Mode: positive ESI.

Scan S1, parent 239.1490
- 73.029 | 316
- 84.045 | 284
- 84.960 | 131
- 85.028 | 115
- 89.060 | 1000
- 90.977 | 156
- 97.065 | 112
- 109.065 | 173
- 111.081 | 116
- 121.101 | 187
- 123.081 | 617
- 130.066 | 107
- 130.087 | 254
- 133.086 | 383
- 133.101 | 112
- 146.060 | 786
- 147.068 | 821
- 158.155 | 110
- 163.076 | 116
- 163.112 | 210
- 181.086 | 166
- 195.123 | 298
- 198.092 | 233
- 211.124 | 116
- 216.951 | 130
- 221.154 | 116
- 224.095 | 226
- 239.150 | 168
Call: [M+H]+ of C10H22O6; a weak lead is pentaethylene glycol, OCCOCCOCCOCCOCCO or something close to it. RT = 3.2 min

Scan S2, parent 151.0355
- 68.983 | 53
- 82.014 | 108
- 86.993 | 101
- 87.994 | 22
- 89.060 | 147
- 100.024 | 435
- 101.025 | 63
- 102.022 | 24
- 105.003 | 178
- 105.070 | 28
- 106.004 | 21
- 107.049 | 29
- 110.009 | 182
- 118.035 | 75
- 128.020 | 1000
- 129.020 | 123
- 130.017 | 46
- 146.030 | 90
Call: Reads as magnesium adduct ion (MgC5H7N2O2+). Confidence 0.79. RT = 3.2 min

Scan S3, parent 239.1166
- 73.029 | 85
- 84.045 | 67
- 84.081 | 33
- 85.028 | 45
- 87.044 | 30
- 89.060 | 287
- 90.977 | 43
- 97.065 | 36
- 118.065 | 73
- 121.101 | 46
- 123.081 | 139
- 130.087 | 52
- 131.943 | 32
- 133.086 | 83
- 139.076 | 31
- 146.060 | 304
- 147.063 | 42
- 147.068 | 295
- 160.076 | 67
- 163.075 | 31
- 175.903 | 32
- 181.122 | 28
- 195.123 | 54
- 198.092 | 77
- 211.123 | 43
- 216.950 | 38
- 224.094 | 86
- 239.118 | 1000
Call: Reads as calcium adduct ion (CaC9H19N4O+). Confidence 0.51. RT = 3.2 min

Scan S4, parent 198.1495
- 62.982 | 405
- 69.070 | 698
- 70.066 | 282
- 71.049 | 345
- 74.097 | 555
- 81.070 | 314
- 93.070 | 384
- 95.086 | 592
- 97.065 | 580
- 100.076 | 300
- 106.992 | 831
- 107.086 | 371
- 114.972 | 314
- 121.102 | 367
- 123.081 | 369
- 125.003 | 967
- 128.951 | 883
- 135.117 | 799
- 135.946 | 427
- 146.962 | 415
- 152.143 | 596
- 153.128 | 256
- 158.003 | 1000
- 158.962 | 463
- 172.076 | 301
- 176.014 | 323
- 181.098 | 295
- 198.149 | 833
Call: Tentative composition C11H20NO2+. A better scan would help confirm this. Confidence 0.70. RT = 3.2 min.
Peak formulas, by exact mass: 198.149 = C11H20NO2+ precursor; 153.128 = C10H17O+ (CH3NO lost); 152.143 = C10H18N+ (CH2O2 lost); 135.117 = C10H15+ (CH5NO2 lost); 123.081 = C8H11O+ (C3H9NO lost); 121.102 = C9H13+ (C2H7NO2 lost); 107.086 = C8H11+ (C3H9NO2 lost); 100.076 = C5H10NO+ (C6H10O lost); 97.065 = C6H9O+ (C5H11NO lost); 95.086 = C7H11+ (C4H9NO2 lost); 93.070 = C7H9+ (C4H11NO2 lost); 81.070 = C6H9+ (C5H11NO2 lost); 74.097 = C4H12N+ (C7H8O2 lost); 71.049 = C4H7O+ (C7H13NO lost); 70.066 = C4H8N+ (C7H12O2 lost); 69.070 = C5H9+ (C6H11NO2 lost)

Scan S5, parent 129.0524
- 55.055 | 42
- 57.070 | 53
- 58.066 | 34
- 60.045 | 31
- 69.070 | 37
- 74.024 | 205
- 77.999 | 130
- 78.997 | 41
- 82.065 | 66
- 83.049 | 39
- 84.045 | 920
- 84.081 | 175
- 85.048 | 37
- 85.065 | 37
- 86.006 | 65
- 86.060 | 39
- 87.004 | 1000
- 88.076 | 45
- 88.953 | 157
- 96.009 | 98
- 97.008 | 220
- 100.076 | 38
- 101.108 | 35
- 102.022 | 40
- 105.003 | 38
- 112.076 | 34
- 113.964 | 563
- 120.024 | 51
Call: Small ions: 84.045 C4H6NO+, 74.024 C2H4NO2+, 57.070 C4H9+. Formula: undetermined. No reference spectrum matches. RT = 3.2 min

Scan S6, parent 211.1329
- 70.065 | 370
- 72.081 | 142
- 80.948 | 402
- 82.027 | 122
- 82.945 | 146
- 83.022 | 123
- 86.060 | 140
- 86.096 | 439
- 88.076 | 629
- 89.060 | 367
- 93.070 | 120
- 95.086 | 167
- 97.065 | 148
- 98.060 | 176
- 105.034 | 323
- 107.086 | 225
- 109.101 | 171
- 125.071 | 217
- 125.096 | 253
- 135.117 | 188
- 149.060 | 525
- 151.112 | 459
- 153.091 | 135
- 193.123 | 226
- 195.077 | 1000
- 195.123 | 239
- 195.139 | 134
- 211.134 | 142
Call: Mass differences fit H2O to 193.123, C2H4O2 to 151.112. Small ions: 151.112 C10H15O+, 135.117 C10H15+, 125.096 C8H13O+, 109.101 C8H13+, 107.086 C8H11+, 97.065 C6H9O+, 95.086 C7H11+, 93.070 C7H9+, 89.060 C4H9O2+, 88.076 C4H10NO+, 86.096 C5H12N+, 72.081 C4H10N+. Formula: undetermined. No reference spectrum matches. RT = 3.2 min

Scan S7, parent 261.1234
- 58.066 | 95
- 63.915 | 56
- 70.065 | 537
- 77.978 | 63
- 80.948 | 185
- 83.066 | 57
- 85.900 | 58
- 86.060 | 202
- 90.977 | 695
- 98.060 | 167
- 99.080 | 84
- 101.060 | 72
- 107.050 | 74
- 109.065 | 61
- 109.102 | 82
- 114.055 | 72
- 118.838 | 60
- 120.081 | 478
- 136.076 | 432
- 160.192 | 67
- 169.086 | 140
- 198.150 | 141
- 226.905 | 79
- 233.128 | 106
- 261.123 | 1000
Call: Composition C14H17N2O3+; not identified further. Confidence 0.94. RT = 3.2 min.
Peak formulas, by exact mass: 261.123 = C14H17N2O3+ precursor; 233.128 = C13H17N2O2+ (CO lost); 169.086 = C9H13O3+ (C5H4N2 lost); 136.076 = C8H10NO+ (C6H7NO2 lost); 120.081 = C8H10N+ (C6H7NO3 lost); 114.055 = C5H8NO2+ (C9H9NO lost); 109.102 = C8H13+ (C6H4N2O3 lost); 109.065 = C7H9O+ (C7H8N2O2 lost); 107.050 = C7H7O+ (C7H10N2O2 lost); 101.060 = C5H9O2+ (C9H8N2O lost); 99.080 = C6H11O+ (C8H6N2O2 lost); 98.060 = C5H8NO+ (C9H9NO2 lost); 86.060 = C4H8NO+ (C10H9NO2 lost); 70.065 = C4H8N+ (C10H9NO3 lost); 58.066 = C3H8N+

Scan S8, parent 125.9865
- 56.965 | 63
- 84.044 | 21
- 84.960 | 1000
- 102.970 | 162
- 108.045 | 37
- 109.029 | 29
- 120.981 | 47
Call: Reads as calcium adduct ion (CaC3H4NO2+). Confidence 0.65. RT = 3.3 min

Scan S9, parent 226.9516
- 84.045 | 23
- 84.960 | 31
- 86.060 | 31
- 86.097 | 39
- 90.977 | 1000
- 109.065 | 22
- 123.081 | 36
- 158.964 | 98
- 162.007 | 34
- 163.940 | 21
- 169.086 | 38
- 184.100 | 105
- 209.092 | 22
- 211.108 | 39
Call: Reads as inorganic or metal-containing ion. Confidence 0.80. RT = 3.3 min

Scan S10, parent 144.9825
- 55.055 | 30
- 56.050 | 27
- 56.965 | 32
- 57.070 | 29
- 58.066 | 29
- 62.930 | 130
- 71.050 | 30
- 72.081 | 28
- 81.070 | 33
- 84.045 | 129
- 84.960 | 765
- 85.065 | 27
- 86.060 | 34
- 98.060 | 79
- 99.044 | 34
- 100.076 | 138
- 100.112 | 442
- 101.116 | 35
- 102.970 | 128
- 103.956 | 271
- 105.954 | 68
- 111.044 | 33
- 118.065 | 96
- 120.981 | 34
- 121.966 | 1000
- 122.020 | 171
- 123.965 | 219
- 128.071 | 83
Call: Reads as inorganic or metal-containing ion. A better scan would help confirm this. Confidence 0.78. RT = 3.3 min

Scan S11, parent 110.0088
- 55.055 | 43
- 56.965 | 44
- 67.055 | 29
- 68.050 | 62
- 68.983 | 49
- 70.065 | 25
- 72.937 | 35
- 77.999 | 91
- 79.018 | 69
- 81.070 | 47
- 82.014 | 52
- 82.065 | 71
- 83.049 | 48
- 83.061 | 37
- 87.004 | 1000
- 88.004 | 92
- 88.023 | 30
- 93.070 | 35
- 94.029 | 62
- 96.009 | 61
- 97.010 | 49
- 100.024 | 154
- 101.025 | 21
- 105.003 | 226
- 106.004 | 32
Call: Reads as magnesium adduct ion (MgC3H4NO2+). Confidence 0.94. RT = 3.3 min

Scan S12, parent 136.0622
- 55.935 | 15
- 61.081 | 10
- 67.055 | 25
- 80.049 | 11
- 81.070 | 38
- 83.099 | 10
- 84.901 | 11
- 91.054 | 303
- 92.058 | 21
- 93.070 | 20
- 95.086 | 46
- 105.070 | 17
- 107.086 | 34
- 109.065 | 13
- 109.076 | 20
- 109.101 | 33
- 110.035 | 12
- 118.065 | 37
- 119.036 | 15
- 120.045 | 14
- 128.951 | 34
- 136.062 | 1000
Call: Tentative composition C5H6N5+. RT = 3.3 min

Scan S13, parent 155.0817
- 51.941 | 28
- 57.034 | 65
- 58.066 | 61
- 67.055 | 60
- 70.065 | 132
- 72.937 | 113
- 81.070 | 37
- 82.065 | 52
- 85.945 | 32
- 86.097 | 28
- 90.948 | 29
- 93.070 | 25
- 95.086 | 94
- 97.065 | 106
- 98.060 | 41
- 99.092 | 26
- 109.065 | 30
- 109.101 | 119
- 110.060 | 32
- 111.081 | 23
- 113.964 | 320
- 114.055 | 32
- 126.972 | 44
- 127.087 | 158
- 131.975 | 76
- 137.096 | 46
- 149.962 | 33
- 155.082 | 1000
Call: Composition C7H11N2O2+; not identified further. RT = 3.3 min

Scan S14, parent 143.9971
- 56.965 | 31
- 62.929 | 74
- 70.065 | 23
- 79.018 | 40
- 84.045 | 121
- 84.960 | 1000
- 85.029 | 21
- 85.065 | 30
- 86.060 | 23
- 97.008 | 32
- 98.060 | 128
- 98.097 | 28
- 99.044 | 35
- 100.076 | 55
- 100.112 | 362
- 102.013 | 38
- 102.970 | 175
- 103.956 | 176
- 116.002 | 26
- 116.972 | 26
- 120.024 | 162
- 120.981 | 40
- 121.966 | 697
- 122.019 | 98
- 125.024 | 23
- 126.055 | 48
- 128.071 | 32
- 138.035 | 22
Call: Formula: undetermined. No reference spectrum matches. RT = 3.3 min

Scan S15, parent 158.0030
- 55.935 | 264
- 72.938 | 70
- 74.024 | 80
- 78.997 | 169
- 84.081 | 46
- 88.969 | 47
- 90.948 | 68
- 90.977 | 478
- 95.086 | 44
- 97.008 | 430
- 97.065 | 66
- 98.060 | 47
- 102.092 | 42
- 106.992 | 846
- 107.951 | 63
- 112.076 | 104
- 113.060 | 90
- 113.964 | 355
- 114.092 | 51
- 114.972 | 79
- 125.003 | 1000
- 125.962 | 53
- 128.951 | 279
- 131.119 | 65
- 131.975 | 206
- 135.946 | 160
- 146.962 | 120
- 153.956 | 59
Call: Formula: undetermined. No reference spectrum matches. RT = 3.4 min

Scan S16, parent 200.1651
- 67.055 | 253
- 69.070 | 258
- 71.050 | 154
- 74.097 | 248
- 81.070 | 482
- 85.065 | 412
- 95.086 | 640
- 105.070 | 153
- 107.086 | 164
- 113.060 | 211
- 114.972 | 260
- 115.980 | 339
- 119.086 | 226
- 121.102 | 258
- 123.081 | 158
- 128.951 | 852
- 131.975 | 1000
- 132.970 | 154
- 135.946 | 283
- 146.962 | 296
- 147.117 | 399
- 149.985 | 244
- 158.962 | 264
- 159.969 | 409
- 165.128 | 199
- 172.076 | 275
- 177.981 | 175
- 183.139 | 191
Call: Tentative composition C11H22NO2+. A better scan would help confirm this. RT = 3.4 min

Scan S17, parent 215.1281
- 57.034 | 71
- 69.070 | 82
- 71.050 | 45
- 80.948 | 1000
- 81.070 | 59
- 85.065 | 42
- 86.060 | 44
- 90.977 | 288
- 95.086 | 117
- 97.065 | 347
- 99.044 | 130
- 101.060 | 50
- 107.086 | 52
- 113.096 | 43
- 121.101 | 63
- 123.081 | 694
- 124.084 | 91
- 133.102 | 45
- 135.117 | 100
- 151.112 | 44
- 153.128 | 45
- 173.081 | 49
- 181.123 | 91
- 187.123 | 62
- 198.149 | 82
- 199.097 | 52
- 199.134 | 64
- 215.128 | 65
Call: C11H19O4+; most likely C11H18O4 as [M+H]+. No structure assigned. Confidence 0.80. RT = 3.4 min.
Candidates for C11H18O4 [M+H]+, with the chance of each: COC1OC2(C)CC3CCCCC31OO2: 0.13; none of these: 0.87
Peak formulas, by exact mass: 215.128 = C11H19O4+ precursor; 199.097 = C10H15O4+ (CH4 lost); 173.081 = C8H13O4+ (C3H6 lost); 153.128 = C10H17O+ (CH2O3 lost); 151.112 = C10H15O+ (CH2O2 + H2O lost); 135.117 = C10H15+ (CH4O4 lost); 133.102 = C10H13+ (CH6O4 lost); 123.081 = C8H11O+ (C3H8O3 lost); 121.101 = C9H13+ (C2H6O4 lost); 113.096 = C7H13O+ (C4H6O3 lost); 107.086 = C8H11+ (C3H8O4 lost); 101.060 = C5H9O2+ (C6H10O2 lost); 99.044 = C5H7O2+ (C6H12O2 lost); 97.065 = C6H9O+ (C5H10O3 lost); 95.086 = C7H11+ (C4H8O4 lost); 85.065 = C5H9O+ (C6H10O3 lost); 81.070 = C6H9+ (C5H10O4 lost); 71.050 = C4H7O+ (C7H12O3 lost); 69.070 = C5H9+ (C6H10O4 lost); 57.034 = C3H5O+ (C8H14O3 lost)

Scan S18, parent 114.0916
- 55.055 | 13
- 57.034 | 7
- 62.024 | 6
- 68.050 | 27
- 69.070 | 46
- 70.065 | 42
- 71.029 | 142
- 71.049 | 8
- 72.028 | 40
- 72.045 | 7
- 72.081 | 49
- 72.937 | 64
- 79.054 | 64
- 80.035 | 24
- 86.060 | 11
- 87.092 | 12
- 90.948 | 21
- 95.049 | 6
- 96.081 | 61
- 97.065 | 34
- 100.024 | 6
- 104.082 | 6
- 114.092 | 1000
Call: Composition C6H12NO+; not identified further. Confidence 1.00. RT = 3.4 min.
Candidates, with the chance of each: Caprolactam, OC1=NCCCCC1 as [M+H]+: 0.24; Aminocaproic acid, NCCCCCC(=O)O as [M+H-H2O]+: 0.10; none of these: 0.66
Peak formulas, by exact mass: 114.092 = C6H12NO+ precursor; 97.065 = C6H9O+ (NH3 lost); 96.081 = C6H10N+ (H2O lost); 86.060 = C4H8NO+ (C2H4 lost); 79.054 = C6H7+ (H2O + NH3 lost); 72.081 = C4H10N+ (C2H2O lost); 72.045 = C3H6NO+ (C3H6 lost); 71.049 = C4H7O+ (C2H5N lost); 70.065 = C4H8N+ (C2H4O lost); 69.070 = C5H9+ (CH3NO lost); 68.050 = C4H6N+ (C2H6O lost); 57.034 = C3H5O+ (C3H7N lost); 55.055 = C4H7+ (C2H5NO lost)

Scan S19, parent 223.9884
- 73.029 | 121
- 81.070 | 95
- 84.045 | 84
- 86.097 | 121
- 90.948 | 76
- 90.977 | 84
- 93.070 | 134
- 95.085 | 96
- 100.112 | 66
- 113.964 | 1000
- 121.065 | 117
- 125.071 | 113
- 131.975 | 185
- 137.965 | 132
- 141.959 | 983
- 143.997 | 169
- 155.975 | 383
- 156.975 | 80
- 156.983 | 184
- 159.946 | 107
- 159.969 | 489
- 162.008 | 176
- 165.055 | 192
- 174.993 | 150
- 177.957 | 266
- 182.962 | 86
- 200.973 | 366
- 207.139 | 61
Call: Reads as inorganic or metal-containing ion. Confidence 0.80. RT = 3.4 min

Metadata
Sample: blank or medium control
